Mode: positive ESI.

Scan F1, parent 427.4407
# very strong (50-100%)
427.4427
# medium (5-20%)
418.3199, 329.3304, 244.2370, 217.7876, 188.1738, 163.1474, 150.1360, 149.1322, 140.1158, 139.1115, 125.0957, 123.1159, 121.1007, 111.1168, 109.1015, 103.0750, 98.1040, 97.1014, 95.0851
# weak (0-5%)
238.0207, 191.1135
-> Low-mass fragments fit 163.1474 C12H19+, 149.1322 C11H17+, 139.1115 C9H15O+, 125.0957 C8H13O+, 121.1007 C9H13+, 111.1168 C8H15+, 109.1015 C8H13+, 103.0750 C5H11O2+, 97.1014 C7H13+, 95.0851 C7H11+. No confident formula. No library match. Observed at 63.8 min.

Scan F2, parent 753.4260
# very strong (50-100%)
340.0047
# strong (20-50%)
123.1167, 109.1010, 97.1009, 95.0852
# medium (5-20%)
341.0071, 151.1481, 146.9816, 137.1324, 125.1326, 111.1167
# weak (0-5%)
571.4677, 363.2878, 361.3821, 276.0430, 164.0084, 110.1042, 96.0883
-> Low-mass fragments fit 151.1481 C11H19+, 137.1324 C10H17+, 125.1326 C9H17+, 123.1167 C9H15+, 111.1167 C8H15+, 109.1010 C8H13+, 97.1009 C7H13+, 95.0852 C7H11+. No confident formula. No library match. Observed at 64.1 min.

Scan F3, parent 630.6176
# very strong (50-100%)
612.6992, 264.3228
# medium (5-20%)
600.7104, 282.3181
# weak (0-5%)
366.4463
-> Composition C42H80NO2+; not identified further. This scan alone may not settle the call. Some main peaks are unassigned, so the spectrum may be mixed. Observed at 63.7 min.

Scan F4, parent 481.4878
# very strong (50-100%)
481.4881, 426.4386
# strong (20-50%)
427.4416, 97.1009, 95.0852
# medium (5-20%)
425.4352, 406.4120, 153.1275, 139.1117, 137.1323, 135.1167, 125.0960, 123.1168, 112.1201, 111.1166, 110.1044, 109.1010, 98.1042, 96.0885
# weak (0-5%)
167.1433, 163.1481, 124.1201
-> Low-mass fragments fit 153.1275 C10H17O+, 139.1117 C9H15O+, 137.1323 C10H17+, 135.1167 C10H15+, 125.0960 C8H13O+, 123.1168 C9H15+, 111.1166 C8H15+, 109.1010 C8H13+, 97.1009 C7H13+, 95.0852 C7H11+. No confident formula. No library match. Observed at 63.8 min.

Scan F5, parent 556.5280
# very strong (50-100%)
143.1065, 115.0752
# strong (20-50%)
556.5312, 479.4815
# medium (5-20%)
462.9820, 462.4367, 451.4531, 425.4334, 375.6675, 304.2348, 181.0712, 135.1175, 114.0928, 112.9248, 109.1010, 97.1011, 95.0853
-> Tentative composition C34H70NO4+. (p = 0.79). Observed at 65.4 min.
Peak formulas, by exact mass: 95.0853: C7H11+ | 97.1011: C7H13+ | 109.1010: C8H13+ | 115.0752: C6H11O2+ | 135.1175: C10H15+ | 143.1065: C8H15O2+ | 425.4334: C28H57O2+ loss of C6H13NO2 | 479.4815: C32H63O2+ loss of C2H7NO2 | 556.5312: C34H70NO4+ (precursor)

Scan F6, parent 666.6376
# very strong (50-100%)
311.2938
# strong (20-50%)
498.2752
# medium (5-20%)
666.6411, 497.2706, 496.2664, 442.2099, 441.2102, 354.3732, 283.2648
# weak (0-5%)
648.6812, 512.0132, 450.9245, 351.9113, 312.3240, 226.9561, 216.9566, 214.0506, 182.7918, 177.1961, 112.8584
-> Tentative composition C42H84NO4+. This scan alone may not settle the call. (p = 0.73). Observed at 64.6 min.
Peak formulas, by exact mass: 311.2938: C20H39O2+ | 354.3732: C23H48NO+ | 666.6411: C42H84NO4+ (precursor)

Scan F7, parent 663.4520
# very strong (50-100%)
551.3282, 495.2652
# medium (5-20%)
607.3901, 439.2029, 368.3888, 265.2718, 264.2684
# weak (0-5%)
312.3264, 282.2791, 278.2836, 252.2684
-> [M+H]+ of C42H63O4P; probably Tris(2,4-di-tert-butylphenyl)phosphate, CC(C)(C)c1ccc(OP(=O)(Oc2ccc(C(C)(C)C)cc2C(C)(C)C)Oc2ccc(C(C)(C)C)cc2C(C)(C)C)c(C(C)(C)C)c1 or a near isomer. Likely class: Organic phosphoric acids and derivatives. (p = 0.74). Observed at 65.5 min.
Ranked candidates for C42H63O4P [M+H]+: Tris(2,4-di-tert-butylphenyl)phosphate, CC(C)(C)c1ccc(OP(=O)(Oc2ccc(C(C)(C)C)cc2C(C)(C)C)Oc2ccc(C(C)(C)C)cc2C(C)(C)C)c(C(C)(C)C)c1 (0.39) | tris(3,5-ditert-butylphenyl) phosphate, CC(C)(C)c1cc(OP(=O)(Oc2cc(C(C)(C)C)cc(C(C)(C)C)c2)Oc2cc(C(C)(C)C)cc(C(C)(C)C)c2)cc(C(C)(C)C)c1 (0.04) | none of these (0.57)
Peak formulas, by exact mass: 439.2029: C26H32O4P+ | 495.2652: C30H40O4P+ loss of C12H24 | 551.3282: C34H48O4P+ loss of C8H16 | 607.3901: C38H56O4P+ loss of C4H8

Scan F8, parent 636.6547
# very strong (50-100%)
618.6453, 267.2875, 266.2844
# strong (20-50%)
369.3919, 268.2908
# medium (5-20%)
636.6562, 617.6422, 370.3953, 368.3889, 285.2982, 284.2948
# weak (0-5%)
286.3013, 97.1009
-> Tentative composition C42H84NO2+. What was isolated is the M+2 isotope of that ion. Observed at 65.8 min.

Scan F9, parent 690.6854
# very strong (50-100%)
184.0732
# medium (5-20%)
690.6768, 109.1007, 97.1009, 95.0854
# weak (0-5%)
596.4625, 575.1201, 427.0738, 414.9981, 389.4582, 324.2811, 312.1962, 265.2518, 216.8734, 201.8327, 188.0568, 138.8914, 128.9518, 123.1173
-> Low-mass fragments fit 109.1007 C8H13+, 97.1009 C7H13+, 95.0854 C7H11+. No confident formula. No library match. Observed at 64.1 min.

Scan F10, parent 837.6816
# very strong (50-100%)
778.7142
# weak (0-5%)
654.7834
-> Tentative composition C47H95N2NaO6P+. This scan alone may not settle the call. Observed at 64.0 min.

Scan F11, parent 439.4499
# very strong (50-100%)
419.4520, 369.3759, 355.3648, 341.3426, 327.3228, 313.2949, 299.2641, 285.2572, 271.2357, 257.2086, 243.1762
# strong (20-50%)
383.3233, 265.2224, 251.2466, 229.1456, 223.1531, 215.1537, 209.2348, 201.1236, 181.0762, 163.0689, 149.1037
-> Tentative composition C29H59O2+. This scan alone may not settle the call. Some main peaks are unassigned, so the spectrum may be mixed. Observed at 64.8 min.

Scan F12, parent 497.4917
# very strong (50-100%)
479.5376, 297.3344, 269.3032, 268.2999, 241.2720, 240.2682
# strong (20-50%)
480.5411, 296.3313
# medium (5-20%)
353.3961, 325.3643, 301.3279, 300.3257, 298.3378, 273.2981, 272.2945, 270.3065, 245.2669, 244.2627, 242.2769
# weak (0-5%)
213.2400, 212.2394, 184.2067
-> Tentative composition C32H65O3+. This scan alone may not settle the call. Observed at 63.8 min.

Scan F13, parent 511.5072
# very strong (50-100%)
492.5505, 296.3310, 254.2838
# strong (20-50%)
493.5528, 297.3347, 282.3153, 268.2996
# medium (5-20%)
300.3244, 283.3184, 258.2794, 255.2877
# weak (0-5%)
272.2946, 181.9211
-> Composition C33H67O3+; not identified further. This scan alone may not settle the call. Observed at 64.8 min.

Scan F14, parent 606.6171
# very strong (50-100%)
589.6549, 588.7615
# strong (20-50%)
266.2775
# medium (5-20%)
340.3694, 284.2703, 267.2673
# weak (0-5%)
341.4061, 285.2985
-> Composition C40H80NO2+; not identified further. This scan alone may not settle the call. Some main peaks are unassigned, so the spectrum may be mixed. Observed at 64.1 min.

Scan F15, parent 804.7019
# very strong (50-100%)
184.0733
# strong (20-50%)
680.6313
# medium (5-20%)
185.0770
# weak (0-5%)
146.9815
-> Tentatively the lipid SM 41:0;O2 (C46H95N2O6P, [M+H]+). What was isolated is the M+1 isotope of that ion. (p = 0.51). Observed at 63.7 min.

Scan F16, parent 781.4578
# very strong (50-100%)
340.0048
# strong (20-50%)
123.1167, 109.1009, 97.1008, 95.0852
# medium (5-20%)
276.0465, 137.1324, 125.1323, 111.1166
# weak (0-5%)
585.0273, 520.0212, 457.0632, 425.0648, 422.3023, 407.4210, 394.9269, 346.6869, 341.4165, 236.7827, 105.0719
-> Low-mass fragments fit 137.1324 C10H17+, 125.1323 C9H17+, 123.1167 C9H15+, 111.1166 C8H15+, 109.1009 C8H13+, 97.1008 C7H13+, 95.0852 C7H11+. No confident formula. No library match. Observed at 65.9 min.

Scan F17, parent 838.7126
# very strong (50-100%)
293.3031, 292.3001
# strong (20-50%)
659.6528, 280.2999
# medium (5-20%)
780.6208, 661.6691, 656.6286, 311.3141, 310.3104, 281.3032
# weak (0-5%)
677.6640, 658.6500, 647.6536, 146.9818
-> Tentatively the lipid HexCer 44:2;O2 (C50H95NO8, [M+H]+). (p = 0.58). Observed at 64.4 min.
Peak formulas, by exact mass: 280.2999: C19H38N+ | 292.3001: C20H38N+ | 310.3104: C20H40NO+

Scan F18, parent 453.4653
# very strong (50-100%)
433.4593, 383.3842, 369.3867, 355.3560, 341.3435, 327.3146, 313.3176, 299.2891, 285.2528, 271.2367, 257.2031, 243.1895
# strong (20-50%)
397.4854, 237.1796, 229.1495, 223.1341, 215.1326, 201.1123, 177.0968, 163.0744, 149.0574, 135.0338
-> Tentative composition C30H61O2+. Some main peaks are unassigned, so the spectrum may be mixed. Observed at 65.7 min.

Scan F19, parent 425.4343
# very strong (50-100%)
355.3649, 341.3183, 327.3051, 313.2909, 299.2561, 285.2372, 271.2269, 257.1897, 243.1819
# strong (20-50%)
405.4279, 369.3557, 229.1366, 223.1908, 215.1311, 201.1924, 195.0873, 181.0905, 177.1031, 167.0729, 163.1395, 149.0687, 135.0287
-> Tentative composition C28H57O2+. Some main peaks are unassigned, so the spectrum may be mixed. Observed at 63.8 min.

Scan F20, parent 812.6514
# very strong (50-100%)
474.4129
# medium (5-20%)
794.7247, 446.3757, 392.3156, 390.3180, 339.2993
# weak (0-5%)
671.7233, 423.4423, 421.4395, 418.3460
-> Composition C47H91NO7P+; not identified further. This scan alone may not settle the call. Observed at 65.2 min.

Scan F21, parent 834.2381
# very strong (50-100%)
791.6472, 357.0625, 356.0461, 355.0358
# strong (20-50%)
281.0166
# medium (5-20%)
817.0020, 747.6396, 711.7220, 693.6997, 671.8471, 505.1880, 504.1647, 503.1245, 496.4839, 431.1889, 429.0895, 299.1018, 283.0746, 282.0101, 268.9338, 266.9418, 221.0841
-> Reads as siloxane background ion. This scan alone may not settle the call. (p = 0.93). Observed at 65.1 min.

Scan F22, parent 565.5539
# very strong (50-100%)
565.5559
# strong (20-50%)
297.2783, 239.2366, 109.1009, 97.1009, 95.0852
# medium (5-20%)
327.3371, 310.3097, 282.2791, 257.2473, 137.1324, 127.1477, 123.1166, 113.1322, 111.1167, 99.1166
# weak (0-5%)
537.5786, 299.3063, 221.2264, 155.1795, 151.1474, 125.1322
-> Ranked ion formulas (unconfirmed): C37H73O3+ 0.79. The first would be C37H72O3 as [M+H]+. Assuming C37H73O3+: assigned ions: 297.2783 C19H37O2+, 257.2473 C16H33O2+, 239.2366 C16H31O+, 221.2264 C16H29+, 155.1795 C11H23+, 151.1474 C11H19+, 137.1324 C10H17+, 127.1477 C9H19+, 125.1322 C9H17+, 123.1166 C9H15+, 113.1322 C8H17+, 111.1167 C8H15+, 109.1009 C8H13+, 99.1166 C7H15+, 97.1009 C7H13+, 95.0852 C7H11+. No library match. Observed at 65.2 min.

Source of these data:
Species: Homo sapiens
MS platform: LTQ Orbitrap Velos
Time: 7 hours
Treatment: MERS-CoV delta35 mutant infection
Material: Calu-3 2B4 cells
Method: lipidomics, positive mode
Dataset: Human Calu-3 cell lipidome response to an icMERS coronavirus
